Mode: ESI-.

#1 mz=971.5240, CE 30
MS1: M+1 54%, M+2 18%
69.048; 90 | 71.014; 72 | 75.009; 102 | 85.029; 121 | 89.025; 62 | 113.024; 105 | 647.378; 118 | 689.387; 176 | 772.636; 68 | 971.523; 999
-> Best ion formula, uncertain: C49H79O19-. RT = 11.0 min

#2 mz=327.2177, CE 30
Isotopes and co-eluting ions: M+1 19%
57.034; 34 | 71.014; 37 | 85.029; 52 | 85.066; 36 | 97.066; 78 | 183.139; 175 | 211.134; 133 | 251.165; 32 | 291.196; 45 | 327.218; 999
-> Ion C18H31O5-, likely [M-H]- of C18H32O5; structure open. RT = 11.0 min.
Peak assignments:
  327.218 precursor
  291.196 C18H27O3- (2 H2O lost)
  251.165 C15H23O3- (C3H8O2 lost)
  211.134 C12H19O3- (C6H12O2 lost)
  183.139 C11H19O2- (C7H12O3 lost)
  97.066 C6H9O-
  85.066 C5H9O-
  85.029 C4H5O2-
  71.014 C3H3O2-
  57.034 C3H5O-

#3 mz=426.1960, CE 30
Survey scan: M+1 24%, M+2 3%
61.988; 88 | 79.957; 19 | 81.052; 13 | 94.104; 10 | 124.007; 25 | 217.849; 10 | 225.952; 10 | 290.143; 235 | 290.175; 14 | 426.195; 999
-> Ranked ion formulas (unconfirmed): C21H32NO6S- 0.58. If C21H32NO6S-: main product ions: 290.175 C17H24NO3-, 290.143 C13H24NO4S-, 124.007 C2H6NO3S-. RT = 11.0 min

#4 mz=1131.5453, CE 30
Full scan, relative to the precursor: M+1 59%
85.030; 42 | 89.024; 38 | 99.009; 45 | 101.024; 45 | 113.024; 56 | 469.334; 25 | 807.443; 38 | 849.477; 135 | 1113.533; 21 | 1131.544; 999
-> Mass differences fit H2O to 1113.533. By mass alone: 113.024 C5H5O3-, 101.024 C4H5O3-, 99.009 C4H3O3-, 89.024 C3H5O3-, 85.030 C4H5O2-. Commonly read as 113.024 (hexuronic acid or hexose fragment), 89.024 (lactate), though other structures fit. RT = 11.1 min

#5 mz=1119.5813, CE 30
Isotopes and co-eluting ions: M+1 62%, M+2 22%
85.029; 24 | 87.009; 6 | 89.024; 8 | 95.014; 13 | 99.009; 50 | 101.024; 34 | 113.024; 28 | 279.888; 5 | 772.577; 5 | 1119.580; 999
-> By mass alone: 113.024 C5H5O3-, 101.024 C4H5O3-, 99.009 C4H3O3-, 95.014 C5H3O2-, 89.024 C3H5O3-, 87.009 C3H3O3-, 85.029 C4H5O2-. Commonly read as 113.024 (hexuronic acid or hexose fragment), 89.024 (lactate), though other structures fit. RT = 11.1 min

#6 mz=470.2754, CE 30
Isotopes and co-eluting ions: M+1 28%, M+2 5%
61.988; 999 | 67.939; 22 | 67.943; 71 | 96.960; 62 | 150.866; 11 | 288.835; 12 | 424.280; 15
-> Best ion formula, uncertain: C24H40NO8-. This scan alone may not settle the call. RT = 11.1 min

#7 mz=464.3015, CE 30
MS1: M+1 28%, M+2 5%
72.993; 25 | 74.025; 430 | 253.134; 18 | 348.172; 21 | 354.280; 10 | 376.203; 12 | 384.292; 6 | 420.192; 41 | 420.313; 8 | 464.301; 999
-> Ranked ion formulas (unconfirmed): C26H42NO6- 0.86. If right, neutral C26H43NO6, [M-H]-. If C26H42NO6-: assigned ions: 74.025 C2H4NO2-, 72.993 C2HO3-. RT = 11.1 min

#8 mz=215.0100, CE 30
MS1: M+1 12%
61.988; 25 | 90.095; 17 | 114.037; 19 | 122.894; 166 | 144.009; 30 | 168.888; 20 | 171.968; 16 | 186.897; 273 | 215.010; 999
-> Likely inorganic or metal-containing ion. RT = 11.1 min

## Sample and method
Instrument: Thermo Scientific Q Exactive Plus
